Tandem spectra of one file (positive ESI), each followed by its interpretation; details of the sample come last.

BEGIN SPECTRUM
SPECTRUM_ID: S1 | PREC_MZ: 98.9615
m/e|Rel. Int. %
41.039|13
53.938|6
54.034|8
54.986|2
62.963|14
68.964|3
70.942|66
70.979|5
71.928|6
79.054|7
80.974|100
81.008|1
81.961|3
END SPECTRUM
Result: Reads as inorganic or metal-containing ion.

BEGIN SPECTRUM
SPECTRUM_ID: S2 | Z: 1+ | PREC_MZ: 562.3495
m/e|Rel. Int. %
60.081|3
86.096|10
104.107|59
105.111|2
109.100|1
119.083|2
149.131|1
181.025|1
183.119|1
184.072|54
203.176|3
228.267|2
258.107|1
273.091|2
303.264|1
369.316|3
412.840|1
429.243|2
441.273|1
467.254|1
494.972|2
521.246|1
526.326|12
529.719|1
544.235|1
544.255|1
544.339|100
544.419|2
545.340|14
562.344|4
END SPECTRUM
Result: Likely the lipid PC 20:2 (C28H52NO8P, [M+H]+).
Peak formulas, by exact mass: m/z 86.096 C5H12N+ | m/z 104.107 C5H14NO+ | m/z 184.072 C5H15NO4P+ | m/z 526.326 C28H49NO6P+ loss of 2 H2O | m/z 544.339 C28H51NO7P+ loss of H2O | m/z 562.344 C28H53NO8P+ (precursor)

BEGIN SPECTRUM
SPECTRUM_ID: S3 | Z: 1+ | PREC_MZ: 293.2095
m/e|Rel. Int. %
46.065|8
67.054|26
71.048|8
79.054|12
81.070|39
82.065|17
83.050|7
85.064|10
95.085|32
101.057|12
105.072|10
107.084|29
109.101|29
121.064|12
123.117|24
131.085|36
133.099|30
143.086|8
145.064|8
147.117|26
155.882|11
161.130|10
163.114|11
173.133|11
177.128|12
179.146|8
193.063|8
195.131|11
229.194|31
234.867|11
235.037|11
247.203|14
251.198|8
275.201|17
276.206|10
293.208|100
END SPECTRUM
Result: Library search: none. No formula scored well. Precursor loses C2H2O to 251.198, CH2O2 to 247.203, CH2O2 + H2O to 229.194. Low-mass fragments fit 147.117 C11H15+, 131.085 C10H11+, 109.101 C8H13+, 95.085 C7H11+, 82.065 C5H8N+, 81.070 C6H9+, 79.054 C6H7+, 67.054 C5H7+, 46.065 C2H8N+.

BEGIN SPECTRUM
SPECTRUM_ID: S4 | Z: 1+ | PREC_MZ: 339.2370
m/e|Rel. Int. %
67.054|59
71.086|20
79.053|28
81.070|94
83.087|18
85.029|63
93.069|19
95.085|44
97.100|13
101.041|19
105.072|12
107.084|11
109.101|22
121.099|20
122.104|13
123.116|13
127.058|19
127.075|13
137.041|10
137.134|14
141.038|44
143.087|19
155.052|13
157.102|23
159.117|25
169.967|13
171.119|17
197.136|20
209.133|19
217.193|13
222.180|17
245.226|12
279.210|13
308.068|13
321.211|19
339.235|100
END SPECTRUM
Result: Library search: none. Ranked ion formulas (unconfirmed): C16H35O7+, score 0.47. Low-mass fragments fit 127.075 C7H11O2+, 123.116 C9H15+, 109.101 C8H13+, 95.085 C7H11+, 93.069 C7H9+, 85.029 C4H5O2+, 81.070 C6H9+, 79.053 C6H7+, 67.054 C5H7+.

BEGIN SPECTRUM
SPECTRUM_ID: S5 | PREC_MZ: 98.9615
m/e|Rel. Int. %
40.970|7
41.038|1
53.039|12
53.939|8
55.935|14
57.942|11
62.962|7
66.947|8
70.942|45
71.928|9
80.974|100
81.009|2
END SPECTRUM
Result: Reads as inorganic or metal-containing ion.

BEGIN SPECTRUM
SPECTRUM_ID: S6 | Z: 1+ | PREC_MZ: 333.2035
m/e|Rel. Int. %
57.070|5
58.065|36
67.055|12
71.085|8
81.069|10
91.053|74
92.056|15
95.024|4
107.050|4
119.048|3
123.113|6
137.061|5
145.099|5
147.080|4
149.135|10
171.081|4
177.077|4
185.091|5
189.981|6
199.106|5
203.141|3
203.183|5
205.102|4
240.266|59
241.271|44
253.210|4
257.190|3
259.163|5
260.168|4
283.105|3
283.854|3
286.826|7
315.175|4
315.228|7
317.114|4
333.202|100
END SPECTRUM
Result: Best ion formula, uncertain: C18H30NaO4+. This spectrum alone may not be enough to confirm it.

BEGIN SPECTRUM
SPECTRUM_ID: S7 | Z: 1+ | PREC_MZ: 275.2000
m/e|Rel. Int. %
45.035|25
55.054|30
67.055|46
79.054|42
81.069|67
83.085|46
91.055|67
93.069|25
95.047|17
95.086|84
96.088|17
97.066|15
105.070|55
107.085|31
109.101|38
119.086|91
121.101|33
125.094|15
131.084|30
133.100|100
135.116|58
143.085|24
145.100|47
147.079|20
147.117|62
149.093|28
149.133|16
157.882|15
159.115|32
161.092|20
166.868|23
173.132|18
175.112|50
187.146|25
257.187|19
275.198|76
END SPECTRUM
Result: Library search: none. No formula scored well. Low-mass fragments fit 173.132 C13H17+, 147.117 C11H15+, 145.100 C11H13+, 143.085 C11H11+, 135.116 C10H15+, 133.100 C10H13+, 121.101 C9H13+, 109.101 C8H13+, 107.085 C8H11+, 105.070 C8H9+, 93.069 C7H9+, 91.055 C7H7+, 83.085 C6H11+, 81.069 C6H9+, 79.054 C6H7+, 67.055 C5H7+, 55.054 C4H7+. Commonly read as 91.055 (benzyl or tropylium), though other structures fit.

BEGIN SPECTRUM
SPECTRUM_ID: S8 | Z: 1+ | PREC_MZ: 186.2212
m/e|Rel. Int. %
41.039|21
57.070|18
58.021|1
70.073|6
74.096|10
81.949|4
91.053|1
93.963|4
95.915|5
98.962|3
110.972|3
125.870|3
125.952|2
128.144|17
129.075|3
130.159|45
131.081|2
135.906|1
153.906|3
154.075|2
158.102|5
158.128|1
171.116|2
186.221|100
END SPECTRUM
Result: Best ion formula, uncertain: C12H28N+. This spectrum alone may not be enough to confirm it.
Peak formulas, by exact mass: m/z 41.039 C3H5+ loss of C9H23N | m/z 57.070 C4H9+ loss of C8H19N | m/z 74.096 C4H12N+ loss of C8H16 | m/z 128.144 C8H18N+ loss of C4H10 | m/z 130.159 C8H20N+ loss of C4H8 | m/z 186.221 C12H28N+ (precursor)

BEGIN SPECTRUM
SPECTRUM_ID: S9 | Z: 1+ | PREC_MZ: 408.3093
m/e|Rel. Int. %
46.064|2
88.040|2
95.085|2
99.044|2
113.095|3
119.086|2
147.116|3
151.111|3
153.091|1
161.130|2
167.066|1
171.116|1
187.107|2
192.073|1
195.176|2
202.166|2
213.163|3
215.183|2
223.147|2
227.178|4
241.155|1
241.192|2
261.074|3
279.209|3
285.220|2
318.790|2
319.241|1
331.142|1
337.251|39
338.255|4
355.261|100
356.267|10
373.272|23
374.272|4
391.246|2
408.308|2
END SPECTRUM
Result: [M+NH4]+ of C24H38O4; probably 7alpha-hydroxy-3-oxo-5beta-cholan-24-oate, CC(CCC(=O)O)C1CCC2C3C(O)CC4CC(=O)CCC4(C)C3CCC12C or a near isomer. Class: Steroids and steroid derivatives.
Structure candidates for C24H38O4 [M+NH4]+, most likely first: 12alpha-hydroxy-3-oxo-5beta-cholan-24-oate, CC(CCC(=O)O)C1CCC2C3CCC4CC(=O)CCC4(C)C3CC(O)C12C, p=28% | 7alpha-hydroxy-3-oxo-5beta-cholan-24-oate, CC(CCC(=O)O)C1CCC2C3C(O)CC4CC(=O)CCC4(C)C3CCC12C, p=21% | CC(CCC(=O)O)C1CCC2C3CC(=O)C4CC(O)CCC4(C)C3CCC12C, p=3% | not listed, p=48%
Peak formulas, by exact mass: m/z 337.251 C24H33O+ loss of H9NO3 | m/z 355.261 C24H35O2+ loss of 2 H2O + NH3 | m/z 373.272 C24H37O3+ loss of H2O + NH3 | m/z 408.308 C24H42NO4+ (precursor)

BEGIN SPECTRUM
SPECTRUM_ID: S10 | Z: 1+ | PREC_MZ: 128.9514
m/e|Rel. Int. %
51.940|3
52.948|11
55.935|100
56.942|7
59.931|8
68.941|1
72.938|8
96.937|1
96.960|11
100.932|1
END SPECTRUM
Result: Reads as inorganic or metal-containing ion.

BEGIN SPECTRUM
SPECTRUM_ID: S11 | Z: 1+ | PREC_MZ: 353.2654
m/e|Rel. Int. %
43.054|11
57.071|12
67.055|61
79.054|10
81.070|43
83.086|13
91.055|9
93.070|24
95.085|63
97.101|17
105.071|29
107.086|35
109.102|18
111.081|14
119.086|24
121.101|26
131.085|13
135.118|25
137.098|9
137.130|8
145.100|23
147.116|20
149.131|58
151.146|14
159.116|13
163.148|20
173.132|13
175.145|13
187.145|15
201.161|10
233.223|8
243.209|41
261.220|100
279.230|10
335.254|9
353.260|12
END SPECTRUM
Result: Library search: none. No formula scored well. Low-mass fragments fit 147.116 C11H15+, 145.100 C11H13+, 131.085 C10H11+, 121.101 C9H13+, 119.086 C9H11+, 111.081 C7H11O+, 97.101 C7H13+, 95.085 C7H11+, 93.070 C7H9+, 83.086 C6H11+, 81.070 C6H9+, 79.054 C6H7+, 43.054 C3H7+.

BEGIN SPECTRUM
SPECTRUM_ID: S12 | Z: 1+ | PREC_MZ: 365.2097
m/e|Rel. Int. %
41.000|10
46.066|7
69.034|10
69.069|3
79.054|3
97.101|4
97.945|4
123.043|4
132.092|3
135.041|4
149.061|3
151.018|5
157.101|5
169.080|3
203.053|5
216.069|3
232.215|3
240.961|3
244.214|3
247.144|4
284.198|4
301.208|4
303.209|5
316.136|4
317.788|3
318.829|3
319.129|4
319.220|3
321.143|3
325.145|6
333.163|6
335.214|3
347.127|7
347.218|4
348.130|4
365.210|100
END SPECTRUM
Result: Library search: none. No formula scored well. Low-mass fragments fit 157.101 C12H13+, 97.101 C7H13+, 79.054 C6H7+, 69.034 C4H5O+.

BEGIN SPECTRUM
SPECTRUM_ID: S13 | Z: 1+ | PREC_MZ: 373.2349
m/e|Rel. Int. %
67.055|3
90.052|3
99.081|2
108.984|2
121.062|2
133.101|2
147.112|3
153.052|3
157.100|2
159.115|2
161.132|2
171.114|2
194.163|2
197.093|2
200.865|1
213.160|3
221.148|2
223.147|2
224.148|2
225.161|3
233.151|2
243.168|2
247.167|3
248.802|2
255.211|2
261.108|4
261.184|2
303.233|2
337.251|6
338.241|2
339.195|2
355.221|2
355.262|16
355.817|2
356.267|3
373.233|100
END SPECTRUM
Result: Best ion formula, uncertain: C21H34NaO4+.

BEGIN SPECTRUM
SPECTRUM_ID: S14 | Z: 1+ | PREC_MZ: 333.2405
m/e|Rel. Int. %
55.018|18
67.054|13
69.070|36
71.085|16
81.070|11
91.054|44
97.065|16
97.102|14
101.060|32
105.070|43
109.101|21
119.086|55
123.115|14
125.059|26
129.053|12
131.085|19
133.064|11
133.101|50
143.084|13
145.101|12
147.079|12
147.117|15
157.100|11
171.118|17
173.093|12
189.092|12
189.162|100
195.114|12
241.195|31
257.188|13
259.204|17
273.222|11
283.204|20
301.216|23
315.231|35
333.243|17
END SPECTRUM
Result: Composition C21H33O3+; not identified further.
Peak formulas, by exact mass: m/z 55.018 C3H3O+ | m/z 67.054 C5H7+ | m/z 69.070 C5H9+ | m/z 71.085 C5H11+ | m/z 81.070 C6H9+ | m/z 91.054 C7H7+ | m/z 97.065 C6H9O+ | m/z 101.060 C5H9O2+ | m/z 105.070 C8H9+ | m/z 109.101 C8H13+ | m/z 119.086 C9H11+ | m/z 125.059 C7H9O2+ | m/z 131.085 C10H11+ | m/z 133.064 C9H9O+ | m/z 133.101 C10H13+ | m/z 145.101 C11H13+ loss of C10H20O3 | m/z 147.117 C11H15+ loss of C10H18O3 | m/z 157.100 C12H13+ loss of C9H20O3 | m/z 241.195 C18H25+ loss of C3H8O3 | m/z 259.204 C18H27O+ loss of C3H6O2 | m/z 283.204 C20H27O+ loss of CH6O2 | m/z 301.216 C20H29O2+ loss of CH4O | m/z 315.231 C21H31O2+ loss of H2O | m/z 333.243 C21H33O3+ (precursor)

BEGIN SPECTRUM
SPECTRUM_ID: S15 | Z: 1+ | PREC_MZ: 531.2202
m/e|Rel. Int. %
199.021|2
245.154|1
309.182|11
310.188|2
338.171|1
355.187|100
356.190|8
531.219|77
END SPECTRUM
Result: Likely formula C26H36O10 ([M+Na]+, ion C26H36NaO10+).
Peak formulas, by exact mass: m/z 309.182 C19H26NaO2+ | m/z 355.187 C20H28NaO4+ loss of C6H8O6 | m/z 531.219 C26H36NaO10+ (precursor)

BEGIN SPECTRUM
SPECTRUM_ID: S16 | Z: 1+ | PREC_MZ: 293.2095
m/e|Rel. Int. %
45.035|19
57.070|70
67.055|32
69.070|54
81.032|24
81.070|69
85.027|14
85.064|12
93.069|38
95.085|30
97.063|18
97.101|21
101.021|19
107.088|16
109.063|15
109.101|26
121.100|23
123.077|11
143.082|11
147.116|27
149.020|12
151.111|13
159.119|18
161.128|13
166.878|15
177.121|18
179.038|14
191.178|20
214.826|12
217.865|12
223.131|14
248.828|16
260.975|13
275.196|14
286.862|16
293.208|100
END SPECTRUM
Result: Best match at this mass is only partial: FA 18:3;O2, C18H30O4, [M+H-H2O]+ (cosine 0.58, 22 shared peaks). No formula scored well. Low-mass fragments fit 147.116 C11H15+, 121.100 C9H13+, 109.101 C8H13+, 97.101 C7H13+, 95.085 C7H11+, 81.070 C6H9+, 69.070 C5H9+, 67.055 C5H7+, 57.070 C4H9+.

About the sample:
Organism: Homo sapiens
Instrument: 6545 Q-TOF LC/MS
Project: Metabolomics Workbench ST001753 - GNPS Modifying Chromatography Conditions for Improved Unknown Feature Identification in Untargeted Metabolomics
